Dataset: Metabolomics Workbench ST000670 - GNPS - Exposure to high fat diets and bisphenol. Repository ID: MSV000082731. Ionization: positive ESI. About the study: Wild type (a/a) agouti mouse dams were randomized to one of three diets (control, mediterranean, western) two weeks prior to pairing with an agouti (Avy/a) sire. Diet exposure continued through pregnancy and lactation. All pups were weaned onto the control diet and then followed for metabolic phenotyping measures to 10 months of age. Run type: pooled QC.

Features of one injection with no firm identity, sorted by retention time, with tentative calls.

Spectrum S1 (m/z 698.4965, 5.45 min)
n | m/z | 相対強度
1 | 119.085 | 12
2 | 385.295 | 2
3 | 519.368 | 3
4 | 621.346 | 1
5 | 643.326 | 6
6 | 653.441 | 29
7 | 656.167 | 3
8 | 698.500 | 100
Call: Neutral losses: C2H7N to 653.441. Fragments with one fitting formula: 119.085 C9H11+. Ranked ion formulas (unconfirmed): C42H68NO7+ (73% of fragment height).

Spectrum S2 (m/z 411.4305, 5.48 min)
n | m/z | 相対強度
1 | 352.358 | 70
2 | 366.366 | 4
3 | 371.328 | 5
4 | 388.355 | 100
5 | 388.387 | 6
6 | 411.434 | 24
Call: Best ion formula, uncertain: C26H55N2O+. A better scan would help confirm this. Some main peaks are unassigned, so the spectrum may be mixed.

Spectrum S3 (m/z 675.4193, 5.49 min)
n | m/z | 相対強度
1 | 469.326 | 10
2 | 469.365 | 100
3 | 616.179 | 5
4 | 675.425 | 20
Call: Best ion formula, uncertain: C40H60NaO7+. Another ion of the same compound would help confirm this. (p = 0.74).
Assigned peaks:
675.425 precursor
469.326 C28H46NaO4+

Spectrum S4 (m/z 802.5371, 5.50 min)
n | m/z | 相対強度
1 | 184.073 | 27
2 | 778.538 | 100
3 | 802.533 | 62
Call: Tentatively the lipid PC 36:5 (C44H78NO8P, [M+Na]+). Another ion of the same compound would help confirm this. (p = 0.52)

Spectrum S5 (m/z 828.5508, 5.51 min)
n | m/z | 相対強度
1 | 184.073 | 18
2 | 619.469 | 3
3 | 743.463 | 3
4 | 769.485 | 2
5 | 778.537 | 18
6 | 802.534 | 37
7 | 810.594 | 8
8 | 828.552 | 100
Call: Likely formula C48H78NO8P ([M+H]+, ion C48H79NO8P+). (p = 0.71).
Assigned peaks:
828.552 precursor
802.534 C46H77NO8P+ loss of C2H2
778.537 C44H77NO8P+ loss of C4H2
769.485 C45H70O8P+ loss of C3H9N
743.463 C43H68O8P+ loss of C5H11N
184.073 C5H15NO4P+

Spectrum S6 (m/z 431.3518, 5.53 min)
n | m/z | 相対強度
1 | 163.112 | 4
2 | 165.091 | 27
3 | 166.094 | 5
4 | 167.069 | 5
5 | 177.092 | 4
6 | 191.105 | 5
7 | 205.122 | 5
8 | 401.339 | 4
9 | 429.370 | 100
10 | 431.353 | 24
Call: Best ion formula, uncertain: C28H47O3+. A better scan would help confirm this. Some main peaks are unassigned, so the spectrum may be mixed.

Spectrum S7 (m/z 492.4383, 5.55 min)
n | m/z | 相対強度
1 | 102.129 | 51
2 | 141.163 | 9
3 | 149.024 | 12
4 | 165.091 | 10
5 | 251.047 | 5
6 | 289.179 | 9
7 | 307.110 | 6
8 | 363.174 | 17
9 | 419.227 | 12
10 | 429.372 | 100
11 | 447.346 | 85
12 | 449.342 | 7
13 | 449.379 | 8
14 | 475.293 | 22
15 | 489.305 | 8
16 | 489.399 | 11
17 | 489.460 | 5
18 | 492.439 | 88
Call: Fragments with one fitting formula: 141.163 C10H21+, 102.129 C6H16N+.

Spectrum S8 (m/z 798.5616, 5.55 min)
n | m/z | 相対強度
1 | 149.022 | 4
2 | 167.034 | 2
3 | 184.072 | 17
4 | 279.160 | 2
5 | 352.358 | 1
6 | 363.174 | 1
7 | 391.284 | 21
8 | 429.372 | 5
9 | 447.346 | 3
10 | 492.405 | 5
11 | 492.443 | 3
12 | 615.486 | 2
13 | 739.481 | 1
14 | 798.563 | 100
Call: Likely the lipid PC 36:4;O (C44H80NO9P, [M+H]+). (p = 0.71).
Assigned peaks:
798.563 precursor
492.443 C31H58NO3+
492.405 C30H54NO4+
447.346 C28H47O4+
429.372 C29H49O2+
391.284 C24H39O4+
352.358 C23H46NO+
279.160 C16H23O4+
184.072 C5H15NO4P+
167.034 C8H7O4+
149.022 C8H5O3+

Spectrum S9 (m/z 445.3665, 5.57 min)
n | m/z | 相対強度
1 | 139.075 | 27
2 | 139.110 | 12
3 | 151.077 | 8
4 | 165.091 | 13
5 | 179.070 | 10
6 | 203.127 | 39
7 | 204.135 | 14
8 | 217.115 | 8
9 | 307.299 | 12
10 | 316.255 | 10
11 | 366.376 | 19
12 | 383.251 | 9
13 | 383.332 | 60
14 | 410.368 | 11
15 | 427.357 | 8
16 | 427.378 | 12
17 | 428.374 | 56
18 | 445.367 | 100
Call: Best ion formula, uncertain: C29H49O3+. This spectrum alone may not be enough to confirm it.

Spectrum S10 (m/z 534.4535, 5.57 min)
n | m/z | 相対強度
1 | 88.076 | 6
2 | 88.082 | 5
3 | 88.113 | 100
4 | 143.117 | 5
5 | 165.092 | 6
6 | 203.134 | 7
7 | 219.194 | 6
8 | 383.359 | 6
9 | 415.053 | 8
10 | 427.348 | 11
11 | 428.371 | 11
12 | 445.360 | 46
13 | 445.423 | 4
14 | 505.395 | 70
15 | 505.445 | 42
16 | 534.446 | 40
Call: Best ion formula, uncertain: C33H60NO4+. A better scan would help confirm this. (p = 0.72).
Assigned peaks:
534.446 precursor
445.423 C27H57O4+ loss of C6H3N
428.371 C25H50NO4+
219.194 C12H27O3+
165.092 C10H13O2+
88.113 C5H14N+
88.076 C4H10NO+

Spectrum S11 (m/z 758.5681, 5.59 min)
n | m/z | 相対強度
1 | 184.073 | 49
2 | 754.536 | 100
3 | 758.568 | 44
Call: Best ion formula, uncertain: C42H81NO8P+. Some main peaks are unassigned, so the spectrum may be mixed.

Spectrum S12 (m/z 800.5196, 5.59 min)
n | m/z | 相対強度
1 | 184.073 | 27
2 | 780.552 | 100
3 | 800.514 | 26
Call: Best ion formula, uncertain: C44H76NNaO8P+. Another ion of the same compound would help confirm this. Some main peaks are unassigned, so the spectrum may be mixed.

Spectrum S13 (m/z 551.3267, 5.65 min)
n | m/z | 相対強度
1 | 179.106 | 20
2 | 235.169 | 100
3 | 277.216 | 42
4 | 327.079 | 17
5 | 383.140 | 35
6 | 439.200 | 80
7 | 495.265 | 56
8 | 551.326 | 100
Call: Likely formula C34H47O4P ([M+H]+, ion C34H48O4P+). Likely class: Organic phosphoric acids and derivatives. A better scan would help confirm this. (p = 0.83).
Assigned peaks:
551.326 precursor
495.265 C30H40O4P+ loss of C4H8
439.200 C26H32O4P+
383.140 C22H24O4P+
327.079 C18H16O4P+
Chance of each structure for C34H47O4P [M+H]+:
0.44 bis(2,4-ditert-butylphenyl) phenyl phosphate, CC(C)(C)c1ccc(OP(=O)(Oc2ccccc2)Oc2ccc(C(C)(C)C)cc2C(C)(C)C)c(C(C)(C)C)c1
0.56 other

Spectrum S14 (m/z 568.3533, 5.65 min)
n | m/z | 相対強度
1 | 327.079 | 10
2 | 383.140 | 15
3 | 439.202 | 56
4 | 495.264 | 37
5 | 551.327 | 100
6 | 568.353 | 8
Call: Likely formula C34H47O4P ([M+NH4]+, ion C34H51NO4P+). (p = 0.90).
Assigned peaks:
568.353 precursor
551.327 C34H48O4P+ loss of NH3
495.264 C30H40O4P+ loss of C4H11N
439.202 C26H32O4P+
383.140 C22H24O4P+
327.079 C18H16O4P+
Chance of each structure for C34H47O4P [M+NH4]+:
0.22 bis(2,4-ditert-butylphenyl) phenyl phosphate, CC(C)(C)c1ccc(OP(=O)(Oc2ccccc2)Oc2ccc(C(C)(C)C)cc2C(C)(C)C)c(C(C)(C)C)c1
0.12 CC(C)(C)c1ccc(OP(=O)(Oc2ccc(C(C)(C)C)cc2)Oc2ccc(C(C)(C)C)cc2C(C)(C)C)cc1 (in silico)
0.66 other

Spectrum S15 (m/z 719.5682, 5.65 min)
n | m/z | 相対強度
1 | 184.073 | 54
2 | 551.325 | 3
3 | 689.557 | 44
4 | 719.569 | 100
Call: Likely formula C39H79N2O7P ([M+H]+, ion C39H80N2O7P+). (p = 0.83).
Assigned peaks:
719.569 precursor
689.557 C38H78N2O6P+ loss of CH2O
184.073 C5H15NO4P+

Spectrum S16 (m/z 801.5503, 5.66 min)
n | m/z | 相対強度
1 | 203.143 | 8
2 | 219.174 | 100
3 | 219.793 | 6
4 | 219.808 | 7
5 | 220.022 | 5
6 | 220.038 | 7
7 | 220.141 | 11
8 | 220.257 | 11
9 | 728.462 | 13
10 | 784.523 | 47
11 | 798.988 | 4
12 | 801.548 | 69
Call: Tentatively Irganox 3114, CC(C)(C)c1cc(Cn2c(=O)n(Cc3cc(C(C)(C)C)c(O)c(C(C)(C)C)c3)c(=O)n(Cc3cc(C(C)(C)C)c(O)c(C(C)(C)C)c3)c2=O)cc(C(C)(C)C)c1O (C48H69N3O6, [M+NH4]+). Likely class: Benzene and substituted derivatives. (p = 0.66).
Assigned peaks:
801.548 precursor
784.523 C48H70N3O6+ loss of NH3
728.462 C44H62N3O6+ loss of C4H11N
219.174 C15H23O+
203.143 C14H19O+
Chance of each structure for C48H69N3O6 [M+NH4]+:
0.66 Irganox 3114, CC(C)(C)c1cc(Cn2c(=O)n(Cc3cc(C(C)(C)C)c(O)c(C(C)(C)C)c3)c(=O)n(Cc3cc(C(C)(C)C)c(O)c(C(C)(C)C)c3)c2=O)cc(C(C)(C)C)c1O
0.34 other

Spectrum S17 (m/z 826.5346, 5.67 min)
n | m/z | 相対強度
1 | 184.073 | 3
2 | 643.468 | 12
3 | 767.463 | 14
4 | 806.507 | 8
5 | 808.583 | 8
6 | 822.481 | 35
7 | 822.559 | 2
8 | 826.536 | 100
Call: The ion is C46H78NNaO8P+.

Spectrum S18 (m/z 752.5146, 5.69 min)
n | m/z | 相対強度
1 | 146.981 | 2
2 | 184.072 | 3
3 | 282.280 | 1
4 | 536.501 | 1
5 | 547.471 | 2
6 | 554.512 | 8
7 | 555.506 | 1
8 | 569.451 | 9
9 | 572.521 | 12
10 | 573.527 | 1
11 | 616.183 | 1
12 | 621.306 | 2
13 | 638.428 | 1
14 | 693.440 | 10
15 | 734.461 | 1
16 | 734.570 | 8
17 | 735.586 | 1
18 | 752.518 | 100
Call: Likely the lipid PC 32:2 (C40H76NO8P, [M+Na]+). (p = 0.75).
Assigned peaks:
752.518 precursor
693.440 C37H67NaO8P+ loss of C3H9N
554.512 C34H68NO4+
282.280 C18H36NO+
146.981 C2H5NaO4P+

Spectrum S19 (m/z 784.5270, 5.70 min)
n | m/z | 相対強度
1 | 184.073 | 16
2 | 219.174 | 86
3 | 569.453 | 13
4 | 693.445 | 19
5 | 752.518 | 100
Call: Best ion formula, uncertain: C48H70N3O6+. (p = 0.79).
Assigned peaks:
693.445 C46H61O5+ loss of C2H9N3O
219.174 C15H23O+
184.073 C7H10N3O3+

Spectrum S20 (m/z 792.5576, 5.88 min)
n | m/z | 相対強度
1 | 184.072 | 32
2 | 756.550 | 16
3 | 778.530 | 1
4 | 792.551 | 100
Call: Best ion formula, uncertain: C45H79NO8P+. Likely class: Glycerophospholipids. (p = 0.82).
Assigned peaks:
792.551 precursor
184.072 C5H15NO4P+

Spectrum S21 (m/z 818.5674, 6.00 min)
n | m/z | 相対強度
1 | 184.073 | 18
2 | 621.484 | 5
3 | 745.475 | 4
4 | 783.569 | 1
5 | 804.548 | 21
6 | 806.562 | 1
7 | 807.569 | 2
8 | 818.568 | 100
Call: Best ion formula, uncertain: C47H81NO8P+. A better scan would help confirm this. (p = 0.80).
Assigned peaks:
818.568 precursor
804.548 C46H79NO8P+ loss of CH2
745.475 C43H70O8P+ loss of C4H11N
184.073 C5H15NO4P+

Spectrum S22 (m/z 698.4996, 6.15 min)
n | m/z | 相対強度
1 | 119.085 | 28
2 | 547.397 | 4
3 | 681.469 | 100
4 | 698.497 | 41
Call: Best ion formula, uncertain: C42H68NO7+. (p = 0.58).
Assigned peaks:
698.497 precursor
681.469 C42H65O7+ loss of NH3
547.397 C33H55O6+
119.085 C9H11+
Chance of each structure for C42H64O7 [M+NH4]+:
0.14 CCCCCCCCCCCCCCCCCC(=O)OCC(O)C1OC(c2ccc(C)c(C)c2)OC2COC(c3ccc(C)c(C)c3)OC21
0.86 other

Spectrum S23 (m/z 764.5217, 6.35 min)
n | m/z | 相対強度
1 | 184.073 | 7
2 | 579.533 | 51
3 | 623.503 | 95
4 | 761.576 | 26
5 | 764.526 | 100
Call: The ion is C43H75NO8P+. Likely class: Glycerophospholipids. A better scan would help confirm this. (p = 0.95).
Assigned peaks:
764.526 precursor
623.503 C41H67O4+
579.533 C37H71O4+
184.073 C5H15NO4P+

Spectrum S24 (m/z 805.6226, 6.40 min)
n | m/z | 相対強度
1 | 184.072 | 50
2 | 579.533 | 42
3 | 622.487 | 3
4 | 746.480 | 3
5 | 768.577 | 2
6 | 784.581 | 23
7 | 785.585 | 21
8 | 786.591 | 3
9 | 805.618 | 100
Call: Likely formula C47H85N2O6P ([M+H]+, ion C47H86N2O6P+).

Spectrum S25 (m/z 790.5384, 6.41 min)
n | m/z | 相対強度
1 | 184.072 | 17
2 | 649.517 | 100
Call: Best ion formula, uncertain: C45H77NO8P+.
